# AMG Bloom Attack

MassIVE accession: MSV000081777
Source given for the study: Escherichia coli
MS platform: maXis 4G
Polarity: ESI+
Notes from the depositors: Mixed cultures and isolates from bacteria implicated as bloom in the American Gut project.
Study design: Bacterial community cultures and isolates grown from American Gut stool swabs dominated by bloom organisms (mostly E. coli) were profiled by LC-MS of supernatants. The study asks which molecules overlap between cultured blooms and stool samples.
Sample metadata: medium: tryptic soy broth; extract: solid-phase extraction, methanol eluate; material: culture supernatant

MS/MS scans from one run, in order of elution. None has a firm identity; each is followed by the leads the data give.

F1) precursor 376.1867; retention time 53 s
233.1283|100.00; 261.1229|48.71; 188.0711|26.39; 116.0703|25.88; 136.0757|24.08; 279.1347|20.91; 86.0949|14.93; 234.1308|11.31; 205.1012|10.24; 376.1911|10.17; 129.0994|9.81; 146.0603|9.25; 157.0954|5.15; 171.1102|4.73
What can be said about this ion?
Fragment formulas: 279.1347 C14H19N2O4+, 261.1229 C14H17N2O3+, 233.1283 C13H17N2O2+, 188.0711 C11H10NO2+, 136.0757 C8H10NO+, 116.0703 C5H10NO2+. Tentatively Pro-Tyr-Pro, O=C(NC(Cc1ccc(O)cc1)C(=O)N1CCCC1C(=O)O)C1CCCN1 or a related isomer (C19H25N3O5, [M+H]+). Estimated probability 0.51.
Possible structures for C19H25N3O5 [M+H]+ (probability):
Pro-Tyr-Pro, O=C(NC(Cc1ccc(O)cc1)C(=O)N1CCCC1C(=O)O)C1CCCN1 (0.17)
not listed (0.83)

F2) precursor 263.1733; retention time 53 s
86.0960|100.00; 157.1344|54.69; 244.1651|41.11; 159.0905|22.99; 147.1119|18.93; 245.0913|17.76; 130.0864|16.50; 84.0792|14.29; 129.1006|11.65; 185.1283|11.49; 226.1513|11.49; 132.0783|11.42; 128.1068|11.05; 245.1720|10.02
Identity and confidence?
Tentative composition C15H23N2O2+. This scan alone may not settle the call. Estimated probability 0.61.

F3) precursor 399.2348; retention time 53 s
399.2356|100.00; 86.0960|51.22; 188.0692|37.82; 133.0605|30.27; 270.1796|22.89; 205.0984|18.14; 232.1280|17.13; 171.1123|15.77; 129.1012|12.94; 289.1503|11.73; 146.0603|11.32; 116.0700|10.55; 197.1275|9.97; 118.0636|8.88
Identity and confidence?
Peaks explained: 270.1796 C13H24N3O3+, 188.0692 C11H10NO2+, 133.0605 C4H9N2O3+, 86.0960 C5H12N+. Likely formula C17H30N6O5 ([M+H]+, ion C17H31N6O5+). Estimated probability 0.90.
Possible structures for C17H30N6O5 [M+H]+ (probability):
CC(C)CC(NC(=O)C1CCC(=O)N1)C(=O)NC(CCCN=C(N)N)C(=O)O (0.10)
not listed (0.90)
